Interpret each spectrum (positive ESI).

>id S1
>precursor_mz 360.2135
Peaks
84.0442|0.09 "C4H6NO+"
84.0804|0.13 "C5H10N+"
86.0961|1.00 "C5H12N+"
87.0999|0.13
102.0547|0.07 "C4H8NO2+"
110.0726|0.09
115.0482|0.05
129.1025|0.22 "C6H13N2O+"
130.0509|0.10
130.0859|0.04 "C6H12NO2+"
133.0600|0.05 "C4H9N2O3+"
141.1028|0.05 "C7H13N2O+"
148.0614|0.27 "C5H10NO4+"
185.1647|0.49 "C10H21N2O+ (C6H9NO5 lost)"
189.0873|0.04 "C7H13N2O4+ (C9H17NO2 lost)"
226.1307|0.05
227.1035|0.07 "C10H15N2O4+ (C6H15NO2 lost)"
244.1295|0.10 "C10H18N3O4+ (C6H12O2 lost)"
245.1307|0.10
247.1272|0.15
$$$$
Tentatively Ile-Val-Glu, CCC(C)C(N)C(=O)NC(C(=O)NC(CCC(=O)O)C(=O)O)C(C)C or a related isomer (C16H29N3O6, [M+H]+). RT = 1.6 min.
Possible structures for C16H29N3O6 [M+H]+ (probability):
Leu-Val-Glu, CC(C)CC(N)C(=O)NC(C(=O)NC(CCC(=O)O)C(=O)O)C(C)C, p=18%
Ile-Val-Glu, CCC(C)C(N)C(=O)NC(C(=O)NC(CCC(=O)O)C(=O)O)C(C)C, p=9%
Val-Leu-Glu, CC(C)CC(NC(=O)C(N)C(C)C)C(=O)NC(CCC(=O)O)C(=O)O, p=4%
something else, p=69%

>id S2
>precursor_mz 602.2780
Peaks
86.0609|0.13 "C4H8NO+"
86.0965|0.17 "C5H12N+"
110.0725|0.16
113.0695|0.14
129.0662|0.14 "C5H9N2O2+"
130.0510|0.19
147.0770|0.28 "C5H11N2O3+"
167.0907|0.13 "C6H15O5+"
171.0744|1.00 "C5H9N5O2+•"
172.0856|0.15
188.0970|0.31
189.0856|0.18
192.1102|0.10
226.0838|0.10 "C10H8N7+"
244.1327|0.28 "C15H18NO2+"
245.0871|0.11
247.1258|0.24
256.1719|0.49
257.1738|0.13
258.1154|0.10
260.1284|0.10 "C15H18NO3+"
260.1570|0.30
264.0966|0.11 "C10H12N6O3+•"
268.0915|0.15 "C9H12N6O4+•"
284.1613|0.16
286.1776|0.11 "C14H20N7+"
317.1840|0.20
325.1269|0.11 "C14H19N3O6+•"
414.1963|0.14 "C16H32NO11+ (C8H8N6 lost)"
423.1633|0.10
430.2301|0.64 "C18H32N5O7+ (C6H8N2O4 lost)"
431.2297|0.37 "C22H31N4O5+ (C2H9N3O6 lost)"
442.1623|0.14
456.2132|0.31
457.2130|0.13
573.7787|0.13
$$$$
Likely formula C24H39N7O11 ([M+H]+, ion C24H40N7O11+). A better scan would help confirm this. RT = 1.6 min

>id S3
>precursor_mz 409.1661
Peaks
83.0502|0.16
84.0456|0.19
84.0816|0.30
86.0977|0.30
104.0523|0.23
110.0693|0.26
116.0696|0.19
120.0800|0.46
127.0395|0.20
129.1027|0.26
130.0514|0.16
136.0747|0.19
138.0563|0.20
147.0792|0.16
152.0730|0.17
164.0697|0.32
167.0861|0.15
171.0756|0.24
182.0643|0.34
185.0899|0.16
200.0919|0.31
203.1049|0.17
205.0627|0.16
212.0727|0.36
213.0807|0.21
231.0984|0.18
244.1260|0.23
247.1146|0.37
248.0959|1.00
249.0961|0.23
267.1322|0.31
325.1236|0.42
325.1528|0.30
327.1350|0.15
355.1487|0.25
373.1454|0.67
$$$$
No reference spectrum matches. Formula: undetermined. Precursor loses 2 H2O to 373.1454. Low-mass fragments fit 129.1027 C6H13N2O+. RT = 1.6 min

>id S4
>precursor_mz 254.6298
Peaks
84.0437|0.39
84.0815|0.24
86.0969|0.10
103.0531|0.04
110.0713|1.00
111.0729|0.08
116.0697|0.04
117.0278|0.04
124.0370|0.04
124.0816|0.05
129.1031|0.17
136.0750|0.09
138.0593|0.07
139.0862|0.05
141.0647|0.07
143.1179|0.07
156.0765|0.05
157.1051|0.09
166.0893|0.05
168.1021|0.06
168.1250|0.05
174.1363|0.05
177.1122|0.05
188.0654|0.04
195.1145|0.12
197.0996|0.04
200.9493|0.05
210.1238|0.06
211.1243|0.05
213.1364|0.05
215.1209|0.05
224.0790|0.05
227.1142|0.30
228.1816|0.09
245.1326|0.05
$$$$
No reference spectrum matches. Formula: undetermined. RT = 1.6 min

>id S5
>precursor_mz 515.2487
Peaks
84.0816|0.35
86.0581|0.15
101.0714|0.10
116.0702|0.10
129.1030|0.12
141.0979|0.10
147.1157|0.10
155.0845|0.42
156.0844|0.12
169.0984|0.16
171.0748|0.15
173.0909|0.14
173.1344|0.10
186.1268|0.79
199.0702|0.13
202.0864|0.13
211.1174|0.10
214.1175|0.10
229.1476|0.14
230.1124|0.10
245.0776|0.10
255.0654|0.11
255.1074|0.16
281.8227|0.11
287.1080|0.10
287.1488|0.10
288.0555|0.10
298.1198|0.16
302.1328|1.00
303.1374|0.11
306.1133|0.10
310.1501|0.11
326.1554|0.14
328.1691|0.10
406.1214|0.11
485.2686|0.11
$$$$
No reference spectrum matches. Formula: undetermined. Low-mass fragments fit 116.0702 C5H10NO2+. RT = 1.7 min

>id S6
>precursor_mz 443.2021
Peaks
84.0803|0.06 "C5H10N+"
86.0963|0.06 "C5H12N+"
107.0495|0.08 "C7H7O+"
110.0709|0.06
114.0545|0.17 "C5H8NO2+"
116.0704|0.23 "C5H10NO2+"
121.0645|0.05 "C8H9O+"
136.0760|0.23 "C8H10NO+"
138.0538|0.07
144.0659|0.06 "C6H10NO3+"
146.0612|0.06
147.0443|0.10 "C9H7O2+"
148.0744|0.06
150.0912|0.10 "C9H12NO+"
169.1326|0.06 "C9H17N2O+"
172.0766|0.06 "C11H10NO+"
187.0730|0.08
214.0855|0.10 "C13H12NO2+"
216.1227|0.11 "C10H18NO4+"
242.1023|0.06 "C11H16NO5+"
244.0979|0.07
245.1175|0.06 "C15H17O3+ (C5H14N2O6 lost)"
262.1082|0.09 "C14H16NO4+ (C6H15NO5 lost)"
263.1129|0.05 "C11H19O7+ (C9H12N2O2 lost)"
279.1370|0.10 "C19H19O2+ (CH12N2O7 lost)"
280.1181|1.00 "C14H18NO5+ (C6H13NO4 lost)"
281.1228|0.21
282.1247|0.07
298.1312|0.05
357.1443|0.27 "C19H21N2O5+ (CH10O4 lost)"
358.1496|0.09
359.1584|0.19 "C16H25NO8+•"
387.1599|0.05
405.1645|0.27
406.1698|0.11
423.1740|0.08
$$$$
Best ion formula, uncertain: C20H31N2O9+. RT = 1.6 min.
Possible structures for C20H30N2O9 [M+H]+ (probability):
CC(C)C(NC(=O)C(Cc1ccc(O)cc1)NCC(=O)C(O)C(O)C(O)CO)C(=O)O (in silico), p=6%
CC(C)C(NC(=O)C(Cc1ccc(O)cc1)NCC1(O)OC(CO)C(O)C1O)C(=O)O (in silico), p=5%
something else, p=89%

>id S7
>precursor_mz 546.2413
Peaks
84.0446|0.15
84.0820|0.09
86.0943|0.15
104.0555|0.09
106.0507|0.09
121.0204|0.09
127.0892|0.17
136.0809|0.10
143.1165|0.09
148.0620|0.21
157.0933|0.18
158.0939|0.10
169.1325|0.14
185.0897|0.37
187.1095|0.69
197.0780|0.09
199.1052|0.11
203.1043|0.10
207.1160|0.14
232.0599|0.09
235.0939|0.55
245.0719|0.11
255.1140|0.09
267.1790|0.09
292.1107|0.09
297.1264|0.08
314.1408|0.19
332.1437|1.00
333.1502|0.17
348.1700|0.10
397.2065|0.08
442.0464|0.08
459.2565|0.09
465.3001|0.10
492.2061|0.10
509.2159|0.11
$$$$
Best ion formula, uncertain: C22H36N5O11+. A better scan would help confirm this. RT = 1.7 min

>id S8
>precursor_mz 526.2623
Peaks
86.0568|0.06
86.0965|0.19 "C5H12N+"
110.0713|1.00 "C5H8N3+"
111.0727|0.11
112.0857|0.06
127.0860|0.11 "C6H11N2O+"
156.0732|0.14
177.1035|0.06
185.0869|0.09
187.0713|0.15 "C7H11N2O4+"
187.1110|0.07 "C13H15O+"
194.1131|0.06 "C6H16N3O4+"
203.1029|0.07 "C8H15N2O4+"
207.1131|0.09 "C11H15N2O2+"
209.0993|0.14
214.0860|0.06 "C13H12NO2+"
217.1201|0.16 "C10H13N6+"
223.1638|0.06
227.0762|0.06 "C7H15O8+"
227.1131|0.84
228.1162|0.10
230.1390|0.09 "C11H20NO4+"
280.1213|0.08
293.1492|0.08 "C15H21N2O4+"
340.1976|0.07
341.2182|0.13 "C16H29N4O4+ (C6H7N3O4 lost)"
391.2137|0.13
397.2259|0.09
407.1937|0.06
419.2017|0.07
437.2292|0.11
439.2125|0.07
440.2010|0.10
444.1652|0.08
455.2209|0.07
508.2489|0.15
$$$$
Tentatively CC(C)CC(NC(=O)CNC(=O)C(N)CCC(=O)O)C(=O)NC(Cc1cnc[nH]1)C(=O)NC(C)C(=O)O or a related isomer (C22H35N7O8, [M+H]+). Class: Polypeptides. RT = 1.6 min.
Possible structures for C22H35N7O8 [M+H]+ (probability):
CC(C)CC(NC(=O)CNC(=O)C(N)CCC(=O)O)C(=O)NC(Cc1cnc[nH]1)C(=O)NC(C)C(=O)O, p=13%
something else, p=87%

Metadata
Source: Bacteroides dorei
Mass spectrometer: maXis
Preparation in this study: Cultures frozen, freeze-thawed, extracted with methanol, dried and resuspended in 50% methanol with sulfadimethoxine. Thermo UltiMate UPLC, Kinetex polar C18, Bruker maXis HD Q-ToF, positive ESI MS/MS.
Sample: medium: reinforced clostridial medium with bile salts; extract: methanol; material: bacterial culture; time: 72 h anaerobic incubation; strain: Bacteroides dorei CL02T12C06; method: polar C18 reverse phase, positive ESI, maXis Q-ToF
Data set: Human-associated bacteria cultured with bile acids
